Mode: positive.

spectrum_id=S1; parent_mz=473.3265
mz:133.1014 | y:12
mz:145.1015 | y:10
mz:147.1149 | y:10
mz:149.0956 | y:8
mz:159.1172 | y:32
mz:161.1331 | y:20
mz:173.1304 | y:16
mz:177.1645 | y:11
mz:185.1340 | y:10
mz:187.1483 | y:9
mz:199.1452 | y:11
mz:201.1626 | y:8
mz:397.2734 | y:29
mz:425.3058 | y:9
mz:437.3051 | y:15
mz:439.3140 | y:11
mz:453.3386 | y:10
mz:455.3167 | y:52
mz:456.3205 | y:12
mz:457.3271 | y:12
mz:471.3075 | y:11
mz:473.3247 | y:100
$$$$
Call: C29H45O5+; most likely C29H44O5 as [M+H]+. No structure assigned. This scan alone may not settle the call. Retention time: 304 s.
Peak assignments: 133.1014 C10H13+ | 145.1015 C11H13+ | 149.0956 C10H13O+ | 159.1172 C12H15+ | 161.1331 C12H17+ | 177.1645 C13H21+ | 187.1483 C14H19+ | 397.2734 C26H37O3+ | 425.3058 C28H41O3+ | 437.3051 C29H41O3+ | 455.3167 C29H43O4+ | 473.3247 C29H45O5+ precursor

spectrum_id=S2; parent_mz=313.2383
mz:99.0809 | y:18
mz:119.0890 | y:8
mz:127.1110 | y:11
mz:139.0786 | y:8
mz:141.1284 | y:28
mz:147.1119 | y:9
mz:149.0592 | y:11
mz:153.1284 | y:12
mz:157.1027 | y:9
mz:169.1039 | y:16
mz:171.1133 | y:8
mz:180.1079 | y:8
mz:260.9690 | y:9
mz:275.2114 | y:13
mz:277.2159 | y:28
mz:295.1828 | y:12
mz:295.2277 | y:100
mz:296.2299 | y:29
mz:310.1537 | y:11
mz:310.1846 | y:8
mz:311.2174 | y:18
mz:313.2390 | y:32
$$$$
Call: Best ion formula, uncertain: C18H33O4+. This scan alone may not settle the call. Retention time: 305 s.
Peak assignments: 99.0809 C6H11O+ | 127.1110 C8H15O+ | 149.0592 C9H9O2+ | 153.1284 C10H17O+ | 277.2159 C18H29O2+ | 295.2277 C18H31O3+ | 313.2390 C18H33O4+ precursor

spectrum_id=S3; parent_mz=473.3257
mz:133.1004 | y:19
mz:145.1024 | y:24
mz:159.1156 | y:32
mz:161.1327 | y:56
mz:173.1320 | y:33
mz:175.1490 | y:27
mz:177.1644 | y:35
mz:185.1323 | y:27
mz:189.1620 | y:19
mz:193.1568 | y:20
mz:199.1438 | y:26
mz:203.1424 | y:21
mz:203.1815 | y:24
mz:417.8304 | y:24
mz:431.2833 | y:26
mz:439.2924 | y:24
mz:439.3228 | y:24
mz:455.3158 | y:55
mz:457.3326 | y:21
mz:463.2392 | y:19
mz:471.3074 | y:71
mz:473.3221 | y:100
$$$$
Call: Mass differences fit H2O to 455.3158. Small ions: 173.1320 C13H17+, 161.1327 C12H17+. Retention time: 305 s.

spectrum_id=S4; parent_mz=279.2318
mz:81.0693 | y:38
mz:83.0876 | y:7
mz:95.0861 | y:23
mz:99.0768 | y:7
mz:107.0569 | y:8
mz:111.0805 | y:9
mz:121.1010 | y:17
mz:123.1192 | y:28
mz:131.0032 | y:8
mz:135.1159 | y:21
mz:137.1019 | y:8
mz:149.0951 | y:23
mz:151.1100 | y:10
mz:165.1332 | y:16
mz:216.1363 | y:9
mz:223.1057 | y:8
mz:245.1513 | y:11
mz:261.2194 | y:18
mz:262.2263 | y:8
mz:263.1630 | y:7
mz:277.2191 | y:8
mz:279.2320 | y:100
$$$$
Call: Tentatively the lipid FA 18:3 (C18H30O2, [M+H]+). Retention time: 307 s.

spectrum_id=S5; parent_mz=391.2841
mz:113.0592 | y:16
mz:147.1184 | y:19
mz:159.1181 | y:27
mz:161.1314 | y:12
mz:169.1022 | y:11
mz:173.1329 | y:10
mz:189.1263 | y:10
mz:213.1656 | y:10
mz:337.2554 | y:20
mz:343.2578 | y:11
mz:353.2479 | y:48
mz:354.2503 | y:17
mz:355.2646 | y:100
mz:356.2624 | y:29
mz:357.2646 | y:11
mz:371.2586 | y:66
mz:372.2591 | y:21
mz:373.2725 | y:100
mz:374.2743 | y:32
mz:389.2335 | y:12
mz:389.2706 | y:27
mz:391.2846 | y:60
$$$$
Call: Best ion formula, uncertain: C24H39O4+. This scan alone may not settle the call. Retention time: 308 s.

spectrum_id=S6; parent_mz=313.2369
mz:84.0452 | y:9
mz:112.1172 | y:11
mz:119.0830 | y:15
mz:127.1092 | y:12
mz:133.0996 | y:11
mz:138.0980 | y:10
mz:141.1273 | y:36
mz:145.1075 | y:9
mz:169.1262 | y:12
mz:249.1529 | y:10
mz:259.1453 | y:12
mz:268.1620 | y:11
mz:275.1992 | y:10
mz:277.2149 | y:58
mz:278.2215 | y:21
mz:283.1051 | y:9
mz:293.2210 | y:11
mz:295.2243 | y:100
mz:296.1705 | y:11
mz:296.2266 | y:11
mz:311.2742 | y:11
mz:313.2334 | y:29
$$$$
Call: Best ion formula, uncertain: C18H33O4+. Retention time: 308 s.

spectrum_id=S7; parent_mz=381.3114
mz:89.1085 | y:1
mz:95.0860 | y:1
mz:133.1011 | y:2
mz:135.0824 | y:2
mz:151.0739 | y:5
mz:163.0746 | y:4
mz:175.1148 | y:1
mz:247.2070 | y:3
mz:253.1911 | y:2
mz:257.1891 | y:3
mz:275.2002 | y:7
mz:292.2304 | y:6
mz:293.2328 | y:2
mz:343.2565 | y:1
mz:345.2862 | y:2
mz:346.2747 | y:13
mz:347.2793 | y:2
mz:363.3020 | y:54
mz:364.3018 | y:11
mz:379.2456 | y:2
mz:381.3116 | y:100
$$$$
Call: Best ion formula, uncertain: C22H41N2O3+. This scan alone may not settle the call. Retention time: 308 s.

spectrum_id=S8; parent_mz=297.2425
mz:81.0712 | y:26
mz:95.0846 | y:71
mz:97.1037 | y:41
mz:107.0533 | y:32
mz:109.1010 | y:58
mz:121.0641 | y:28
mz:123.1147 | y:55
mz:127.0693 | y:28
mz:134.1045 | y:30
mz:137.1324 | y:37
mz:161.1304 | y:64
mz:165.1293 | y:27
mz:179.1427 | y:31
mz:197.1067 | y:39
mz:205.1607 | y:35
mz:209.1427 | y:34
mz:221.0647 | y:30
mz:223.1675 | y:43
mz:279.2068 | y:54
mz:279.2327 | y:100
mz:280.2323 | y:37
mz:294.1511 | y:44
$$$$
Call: Mass differences fit H2O to 279.2327. Small ions: 137.1324 C10H17+, 109.1010 C8H13+. Retention time: 309 s.

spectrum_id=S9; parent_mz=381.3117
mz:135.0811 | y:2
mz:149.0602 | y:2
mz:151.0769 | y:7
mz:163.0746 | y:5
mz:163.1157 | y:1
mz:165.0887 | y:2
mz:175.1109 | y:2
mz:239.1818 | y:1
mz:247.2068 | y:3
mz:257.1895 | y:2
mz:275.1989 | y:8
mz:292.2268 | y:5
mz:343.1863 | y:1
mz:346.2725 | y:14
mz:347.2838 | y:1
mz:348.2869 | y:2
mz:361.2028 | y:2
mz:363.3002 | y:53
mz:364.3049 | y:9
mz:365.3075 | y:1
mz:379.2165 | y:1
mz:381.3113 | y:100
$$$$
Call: Best ion formula, uncertain: C22H41N2O3+. Retention time: 309 s.
Peak assignments: 135.0811 C9H11O+ | 163.0746 C10H11O2+ | 175.1109 C12H15O+ | 292.2268 C18H30NO2+ | 363.3002 C22H39N2O2+ | 381.3113 C22H41N2O3+ precursor

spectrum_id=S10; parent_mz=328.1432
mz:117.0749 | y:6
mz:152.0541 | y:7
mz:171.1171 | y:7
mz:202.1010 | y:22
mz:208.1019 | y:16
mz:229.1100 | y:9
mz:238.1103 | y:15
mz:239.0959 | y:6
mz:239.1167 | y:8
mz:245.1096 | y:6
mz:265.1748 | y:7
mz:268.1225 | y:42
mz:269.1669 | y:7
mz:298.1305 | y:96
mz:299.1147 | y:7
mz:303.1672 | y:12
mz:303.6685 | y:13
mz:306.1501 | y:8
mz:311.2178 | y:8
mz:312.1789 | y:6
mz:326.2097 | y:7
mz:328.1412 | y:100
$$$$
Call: Mass differences fit C2H4O2 to 268.1225. Small ions: 171.1171 C13H15+. Retention time: 310 s.

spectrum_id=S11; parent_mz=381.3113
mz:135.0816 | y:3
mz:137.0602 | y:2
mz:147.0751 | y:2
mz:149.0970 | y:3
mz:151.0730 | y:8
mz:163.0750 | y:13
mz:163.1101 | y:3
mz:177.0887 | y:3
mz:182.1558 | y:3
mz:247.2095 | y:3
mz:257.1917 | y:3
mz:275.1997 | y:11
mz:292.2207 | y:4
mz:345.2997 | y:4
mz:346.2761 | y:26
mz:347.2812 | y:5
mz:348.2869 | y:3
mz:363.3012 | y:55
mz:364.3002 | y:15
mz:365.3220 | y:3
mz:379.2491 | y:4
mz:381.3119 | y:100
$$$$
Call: Best ion formula, uncertain: C22H41N2O3+. This scan alone may not settle the call. Retention time: 311 s.
Peak assignments: 137.0602 C8H9O2+ | 149.0970 C10H13O+ | 163.0750 C10H11O2+ | 363.3012 C22H39N2O2+ | 381.3119 C22H41N2O3+ precursor

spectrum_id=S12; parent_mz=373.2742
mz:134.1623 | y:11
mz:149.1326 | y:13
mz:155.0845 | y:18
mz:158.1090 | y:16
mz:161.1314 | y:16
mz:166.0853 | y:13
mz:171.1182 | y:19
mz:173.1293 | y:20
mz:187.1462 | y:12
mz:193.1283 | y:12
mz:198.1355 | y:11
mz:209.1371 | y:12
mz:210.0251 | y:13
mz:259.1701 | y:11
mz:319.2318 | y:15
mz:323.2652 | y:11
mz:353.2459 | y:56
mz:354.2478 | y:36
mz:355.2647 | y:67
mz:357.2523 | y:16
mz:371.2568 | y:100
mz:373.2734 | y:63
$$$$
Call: Best ion formula, uncertain: C24H37O3+. Retention time: 311 s.

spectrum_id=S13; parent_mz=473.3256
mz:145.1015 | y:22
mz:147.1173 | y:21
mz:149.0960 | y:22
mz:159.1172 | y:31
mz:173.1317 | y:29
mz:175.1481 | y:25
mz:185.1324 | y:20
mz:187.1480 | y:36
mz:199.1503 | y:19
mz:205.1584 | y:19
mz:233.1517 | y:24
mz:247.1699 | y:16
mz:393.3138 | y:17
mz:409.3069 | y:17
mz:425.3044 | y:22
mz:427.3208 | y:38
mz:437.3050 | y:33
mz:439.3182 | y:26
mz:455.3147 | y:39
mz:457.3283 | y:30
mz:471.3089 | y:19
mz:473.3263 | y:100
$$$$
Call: C29H45O5+; most likely C29H44O5 as [M+H]+. No structure assigned. Retention time: 313 s.
Peak assignments: 145.1015 C11H13+ | 147.1173 C11H15+ | 149.0960 C10H13O+ | 159.1172 C12H15+ | 173.1317 C13H17+ | 175.1481 C13H19+ | 185.1324 C14H17+ | 187.1480 C14H19+ | 205.1584 C14H21O+ | 247.1699 C16H23O2+ | 393.3138 C28H41O+ | 425.3044 C28H41O3+ | 427.3208 C28H43O3+ | 437.3050 C29H41O3+ | 455.3147 C29H43O4+ | 473.3263 C29H45O5+ precursor

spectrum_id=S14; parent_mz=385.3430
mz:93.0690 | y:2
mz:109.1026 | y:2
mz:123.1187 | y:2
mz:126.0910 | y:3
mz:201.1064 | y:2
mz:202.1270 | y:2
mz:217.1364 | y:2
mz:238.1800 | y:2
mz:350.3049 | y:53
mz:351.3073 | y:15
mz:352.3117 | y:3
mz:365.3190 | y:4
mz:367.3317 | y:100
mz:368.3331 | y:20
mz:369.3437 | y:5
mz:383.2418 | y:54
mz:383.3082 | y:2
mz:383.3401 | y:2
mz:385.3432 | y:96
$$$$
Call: Best ion formula, uncertain: C22H45N2O3+. Retention time: 316 s.
Peak assignments: 350.3049 C22H40NO2+ | 367.3317 C22H43N2O2+ | 385.3432 C22H45N2O3+ precursor

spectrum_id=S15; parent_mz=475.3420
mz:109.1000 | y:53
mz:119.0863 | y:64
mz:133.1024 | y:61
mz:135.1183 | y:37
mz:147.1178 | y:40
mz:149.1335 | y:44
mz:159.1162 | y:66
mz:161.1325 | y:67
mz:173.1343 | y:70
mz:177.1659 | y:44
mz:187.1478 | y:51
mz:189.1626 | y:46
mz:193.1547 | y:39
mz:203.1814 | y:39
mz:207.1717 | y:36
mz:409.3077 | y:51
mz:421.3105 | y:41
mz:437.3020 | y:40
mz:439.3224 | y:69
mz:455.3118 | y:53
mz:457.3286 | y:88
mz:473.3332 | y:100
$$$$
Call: Ion formula C29H47O5+; adduct and structure open. This scan alone may not settle the call. Retention time: 326 s.

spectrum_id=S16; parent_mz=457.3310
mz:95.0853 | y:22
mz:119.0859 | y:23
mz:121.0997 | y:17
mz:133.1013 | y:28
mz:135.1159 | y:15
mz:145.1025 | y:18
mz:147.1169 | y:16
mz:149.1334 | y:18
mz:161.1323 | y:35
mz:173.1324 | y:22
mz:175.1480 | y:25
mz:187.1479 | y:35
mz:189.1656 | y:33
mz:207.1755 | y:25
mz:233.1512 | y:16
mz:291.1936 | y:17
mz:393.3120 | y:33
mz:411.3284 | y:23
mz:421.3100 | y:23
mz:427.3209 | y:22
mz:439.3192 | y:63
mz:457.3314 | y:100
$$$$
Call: C29H45O4+; most likely C29H44O4 as [M+H]+. No structure assigned. Retention time: 327 s.
Ranked candidates for C29H44O4 [M+H]+: 30-Norhederagenin, C=C1CCC2(C(=O)O)CCC3(C)C(=CCC4C5(C)CCC(O)C(C)(CO)C5CCC43C)C2C1 17% | none of these 83%
Peak assignments: 95.0853 C7H11+ | 119.0859 C9H11+ | 133.1013 C10H13+ | 135.1159 C10H15+ | 147.1169 C11H15+ | 149.1334 C11H17+ | 161.1323 C12H17+ | 173.1324 C13H17+ | 175.1480 C13H19+ | 187.1479 C14H19+ | 421.3100 C29H41O2+ | 427.3209 C28H43O3+ | 439.3192 C29H43O3+ | 457.3314 C29H45O4+ precursor

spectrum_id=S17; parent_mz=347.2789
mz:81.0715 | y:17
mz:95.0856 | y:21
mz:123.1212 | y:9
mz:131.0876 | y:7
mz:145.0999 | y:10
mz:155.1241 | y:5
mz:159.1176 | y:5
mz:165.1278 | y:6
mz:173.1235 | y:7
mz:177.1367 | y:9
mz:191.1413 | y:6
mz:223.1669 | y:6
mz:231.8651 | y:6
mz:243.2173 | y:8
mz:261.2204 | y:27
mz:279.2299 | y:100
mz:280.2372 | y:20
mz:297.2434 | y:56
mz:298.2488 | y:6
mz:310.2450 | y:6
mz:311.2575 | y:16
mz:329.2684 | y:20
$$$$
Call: C19H39O5+; most likely C19H38O5 as [M+H]+. No structure assigned. Retention time: 327 s.

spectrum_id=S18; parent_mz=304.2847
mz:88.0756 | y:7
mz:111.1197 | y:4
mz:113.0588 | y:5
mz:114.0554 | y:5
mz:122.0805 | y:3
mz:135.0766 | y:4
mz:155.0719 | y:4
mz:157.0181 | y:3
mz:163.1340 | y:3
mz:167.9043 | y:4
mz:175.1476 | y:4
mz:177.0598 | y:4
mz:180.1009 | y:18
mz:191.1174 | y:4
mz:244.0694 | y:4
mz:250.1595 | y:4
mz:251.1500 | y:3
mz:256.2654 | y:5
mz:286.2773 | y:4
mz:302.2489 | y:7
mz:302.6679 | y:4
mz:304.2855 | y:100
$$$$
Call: Best ion formula, uncertain: C17H38NO3+. Retention time: 332 s.

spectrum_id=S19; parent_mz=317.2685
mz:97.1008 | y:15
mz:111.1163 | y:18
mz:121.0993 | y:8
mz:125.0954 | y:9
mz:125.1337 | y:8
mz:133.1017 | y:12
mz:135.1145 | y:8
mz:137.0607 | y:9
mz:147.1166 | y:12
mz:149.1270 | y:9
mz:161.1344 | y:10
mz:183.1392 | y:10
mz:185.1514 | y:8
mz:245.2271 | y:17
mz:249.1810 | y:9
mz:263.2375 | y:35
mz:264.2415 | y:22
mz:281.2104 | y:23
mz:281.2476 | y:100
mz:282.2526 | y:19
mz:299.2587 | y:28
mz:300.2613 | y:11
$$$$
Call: Tentatively 10,12-dihydroxyoctadecanoic acid, CCCCCCC(O)CC(O)CCCCCCCCC(=O)O or a related isomer (C18H36O4, [M+H]+). Class: Fatty Acyls. Retention time: 334 s.
Ranked candidates for C18H36O4 [M+H]+: 9,10-Dihydroxystearic acid, CCCCCCCCC(O)C(O)CCCCCCCC(=O)O 11% | 10,13-dihydroxyoctadecanoic acid, CCCCCC(O)CCC(O)CCCCCCCCC(=O)O 8% | 8,11-dihydroxyoctadecanoic acid, CCCCCCCC(O)CCC(O)CCCCCCC(=O)O 6% | 10,12-dihydroxyoctadecanoic acid, CCCCCCC(O)CC(O)CCCCCCCCC(=O)O 6% | 9,12-dihydroxy stearic acid, CCCCCCC(O)CCC(O)CCCCCCCC(=O)O 5% | none of these 64%
Peak assignments: 97.1008 C7H13+ | 111.1163 C8H15+ | 125.0954 C8H13O+ | 133.1017 C10H13+ | 147.1166 C11H15+ | 245.2271 C18H29+ | 263.2375 C18H31O+ | 281.2476 C18H33O2+ | 299.2587 C18H35O3+

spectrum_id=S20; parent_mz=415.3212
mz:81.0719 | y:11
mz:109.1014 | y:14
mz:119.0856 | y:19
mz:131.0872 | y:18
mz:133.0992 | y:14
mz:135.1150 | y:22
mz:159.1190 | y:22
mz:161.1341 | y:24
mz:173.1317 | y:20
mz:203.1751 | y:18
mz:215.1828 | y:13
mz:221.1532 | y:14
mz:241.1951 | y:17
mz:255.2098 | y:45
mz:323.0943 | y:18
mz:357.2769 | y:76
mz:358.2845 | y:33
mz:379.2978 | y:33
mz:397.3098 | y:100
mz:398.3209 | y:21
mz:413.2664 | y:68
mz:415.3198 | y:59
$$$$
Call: Best ion formula, uncertain: C27H43O3+. Retention time: 335 s.

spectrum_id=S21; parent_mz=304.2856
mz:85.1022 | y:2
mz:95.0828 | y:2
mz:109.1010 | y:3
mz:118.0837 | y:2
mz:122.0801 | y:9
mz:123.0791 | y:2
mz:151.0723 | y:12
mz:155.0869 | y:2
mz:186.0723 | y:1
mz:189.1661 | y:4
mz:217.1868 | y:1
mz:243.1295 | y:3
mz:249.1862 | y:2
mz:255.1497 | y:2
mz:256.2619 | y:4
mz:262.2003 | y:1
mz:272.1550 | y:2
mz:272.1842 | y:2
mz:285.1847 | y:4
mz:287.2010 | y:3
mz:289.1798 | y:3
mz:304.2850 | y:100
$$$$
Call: Best ion formula, uncertain: C17H38NO3+. This scan alone may not settle the call. Retention time: 336 s.

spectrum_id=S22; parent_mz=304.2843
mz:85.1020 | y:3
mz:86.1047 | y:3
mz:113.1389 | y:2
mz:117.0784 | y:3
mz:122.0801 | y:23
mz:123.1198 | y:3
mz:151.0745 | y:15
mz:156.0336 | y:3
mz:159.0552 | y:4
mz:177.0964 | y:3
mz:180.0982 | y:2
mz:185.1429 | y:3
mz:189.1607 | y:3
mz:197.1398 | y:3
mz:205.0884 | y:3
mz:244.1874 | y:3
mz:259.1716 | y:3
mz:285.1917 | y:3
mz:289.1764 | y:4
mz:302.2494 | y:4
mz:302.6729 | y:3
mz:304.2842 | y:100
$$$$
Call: Best ion formula, uncertain: C17H38NO3+. This scan alone may not settle the call. Retention time: 337 s.

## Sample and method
Organism: Mus musculus
Acquired on: maXis
Preparation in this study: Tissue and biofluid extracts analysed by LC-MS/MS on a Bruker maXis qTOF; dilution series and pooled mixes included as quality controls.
This injection: material: cecum; treatment: poly I:C, no Streptococcus
Dataset: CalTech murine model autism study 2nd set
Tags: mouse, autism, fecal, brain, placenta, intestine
